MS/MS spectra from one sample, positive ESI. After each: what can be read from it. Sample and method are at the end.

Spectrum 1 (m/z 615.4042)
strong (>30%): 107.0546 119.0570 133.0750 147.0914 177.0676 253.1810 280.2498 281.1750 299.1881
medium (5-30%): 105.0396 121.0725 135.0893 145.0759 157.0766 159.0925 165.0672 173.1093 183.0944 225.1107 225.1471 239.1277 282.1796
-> Low-mass fragments fit 157.0766 C10H9N2+, 145.0759 C9H9N2+. No formula scored well. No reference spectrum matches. Retention time: 278 s.

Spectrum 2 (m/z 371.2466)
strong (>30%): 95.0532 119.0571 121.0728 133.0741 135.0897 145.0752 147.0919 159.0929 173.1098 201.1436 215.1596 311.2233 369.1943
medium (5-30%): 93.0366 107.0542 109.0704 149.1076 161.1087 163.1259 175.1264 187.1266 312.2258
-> Low-mass fragments fit 149.1076 C9H13N2+. No formula scored well. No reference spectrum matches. Retention time: 366 s.

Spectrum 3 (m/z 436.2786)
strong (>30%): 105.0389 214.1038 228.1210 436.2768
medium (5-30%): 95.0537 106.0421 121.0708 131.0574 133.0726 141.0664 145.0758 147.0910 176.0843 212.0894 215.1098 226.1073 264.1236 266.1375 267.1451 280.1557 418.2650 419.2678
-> Low-mass fragments fit 145.0758 C9H9N2+, 141.0664 C6H9N2O2+. No formula scored well. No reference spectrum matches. Retention time: 304 s.

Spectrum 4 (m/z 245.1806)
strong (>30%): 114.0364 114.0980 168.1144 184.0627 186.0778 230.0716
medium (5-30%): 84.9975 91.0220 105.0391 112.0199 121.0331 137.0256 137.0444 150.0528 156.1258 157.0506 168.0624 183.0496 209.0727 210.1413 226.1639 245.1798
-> No formula scored well. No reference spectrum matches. Retention time: 22 s.

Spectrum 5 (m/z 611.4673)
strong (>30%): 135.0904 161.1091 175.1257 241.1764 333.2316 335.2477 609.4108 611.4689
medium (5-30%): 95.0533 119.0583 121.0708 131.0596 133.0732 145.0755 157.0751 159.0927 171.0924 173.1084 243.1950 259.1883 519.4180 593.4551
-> Precursor loses H2O to 593.4551. Low-mass fragments fit 145.0755 C9H9N2+. No formula scored well. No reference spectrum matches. Retention time: 501 s.

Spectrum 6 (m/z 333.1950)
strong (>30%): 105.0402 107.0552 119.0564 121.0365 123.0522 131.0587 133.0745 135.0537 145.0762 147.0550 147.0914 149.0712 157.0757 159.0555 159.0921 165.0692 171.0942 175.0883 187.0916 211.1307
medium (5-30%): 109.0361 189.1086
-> Low-mass fragments fit 159.0921 C10H11N2+, 157.0757 C10H9N2+, 145.0762 C9H9N2+. Possible markers: 159.0921 (tryptophan immonium). No formula scored well. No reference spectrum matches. Retention time: 24 s.

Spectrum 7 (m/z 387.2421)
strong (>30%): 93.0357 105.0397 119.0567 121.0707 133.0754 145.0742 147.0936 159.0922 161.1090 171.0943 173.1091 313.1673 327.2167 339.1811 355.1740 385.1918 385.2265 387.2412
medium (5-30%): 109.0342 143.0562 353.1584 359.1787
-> Low-mass fragments fit 159.0922 C10H11N2+. Possible markers: 159.0922 (tryptophan immonium). No formula scored well. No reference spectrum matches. Retention time: 253 s.

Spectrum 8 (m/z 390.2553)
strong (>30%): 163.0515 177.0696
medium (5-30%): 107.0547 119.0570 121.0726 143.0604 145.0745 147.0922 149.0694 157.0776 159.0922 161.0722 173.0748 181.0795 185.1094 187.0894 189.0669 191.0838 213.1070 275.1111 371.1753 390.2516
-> Low-mass fragments fit 159.0922 C10H11N2+, 143.0604 C9H7N2+. Possible markers: 159.0922 (tryptophan immonium). No formula scored well. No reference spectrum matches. Retention time: 141 s.

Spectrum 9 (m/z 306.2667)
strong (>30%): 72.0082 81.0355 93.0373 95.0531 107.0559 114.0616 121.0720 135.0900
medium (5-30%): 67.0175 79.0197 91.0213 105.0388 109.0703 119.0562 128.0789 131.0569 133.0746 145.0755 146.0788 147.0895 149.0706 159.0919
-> Low-mass fragments fit 72.0082 C2H2NO2+, 67.0175 C4H3O+. No formula scored well. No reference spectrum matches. Retention time: 425 s.

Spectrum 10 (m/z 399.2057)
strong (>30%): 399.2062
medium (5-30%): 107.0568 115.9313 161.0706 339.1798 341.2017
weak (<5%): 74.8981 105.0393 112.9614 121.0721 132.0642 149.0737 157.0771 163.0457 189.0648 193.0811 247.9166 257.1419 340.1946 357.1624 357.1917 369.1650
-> No formula scored well. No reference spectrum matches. Retention time: 72 s.

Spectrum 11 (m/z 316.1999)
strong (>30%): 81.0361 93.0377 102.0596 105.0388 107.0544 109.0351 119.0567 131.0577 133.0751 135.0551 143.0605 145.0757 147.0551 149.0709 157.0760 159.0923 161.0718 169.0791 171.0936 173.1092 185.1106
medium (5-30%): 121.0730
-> Low-mass fragments fit 145.0757 C9H9N2+. No formula scored well. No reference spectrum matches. Retention time: 20 s.

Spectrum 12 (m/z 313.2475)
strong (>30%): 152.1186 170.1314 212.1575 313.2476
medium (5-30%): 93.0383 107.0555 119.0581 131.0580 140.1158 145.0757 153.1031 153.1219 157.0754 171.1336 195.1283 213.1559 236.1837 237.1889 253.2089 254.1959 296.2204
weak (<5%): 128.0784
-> Precursor loses NH3 to 296.2204. No formula scored well. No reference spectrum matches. Retention time: 71 s.

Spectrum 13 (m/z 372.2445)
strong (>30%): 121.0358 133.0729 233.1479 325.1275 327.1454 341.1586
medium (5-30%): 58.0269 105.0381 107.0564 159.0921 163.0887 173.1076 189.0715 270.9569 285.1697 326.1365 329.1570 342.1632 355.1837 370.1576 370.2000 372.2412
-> Low-mass fragments fit 173.1076 C11H13N2+, 159.0921 C10H11N2+. Possible markers: 159.0921 (tryptophan immonium). No formula scored well. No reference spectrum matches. Retention time: 162 s.

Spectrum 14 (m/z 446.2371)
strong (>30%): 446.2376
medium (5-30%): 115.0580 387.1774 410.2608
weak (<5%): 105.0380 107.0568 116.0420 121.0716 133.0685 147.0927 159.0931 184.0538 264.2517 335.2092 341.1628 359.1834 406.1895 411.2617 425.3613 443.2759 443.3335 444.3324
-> Precursor loses HCl to 410.2608. No formula scored well. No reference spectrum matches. Retention time: 355 s.

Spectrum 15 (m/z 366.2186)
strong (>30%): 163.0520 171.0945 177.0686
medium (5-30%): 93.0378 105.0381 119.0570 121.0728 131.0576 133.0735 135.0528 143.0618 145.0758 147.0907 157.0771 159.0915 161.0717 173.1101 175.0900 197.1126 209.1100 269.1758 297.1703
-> Low-mass fragments fit 159.0915 C10H11N2+, 145.0758 C9H9N2+. Possible markers: 159.0915 (tryptophan immonium). No formula scored well. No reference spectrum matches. Retention time: 234 s.

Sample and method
Organism or sample type: Sarcophyton trocheliophorum
Instrument: maXis
Latitude and longitude as deposited: 7.27 N, 134.53 E
Extract: dichloromethane-methanol (1:1)
Setting: Short Drop-Off
Method: C18 reverse phase, ESI positive, maXis
Material: soft coral crude extract
Title: Sarcophyton coral samples from Palau
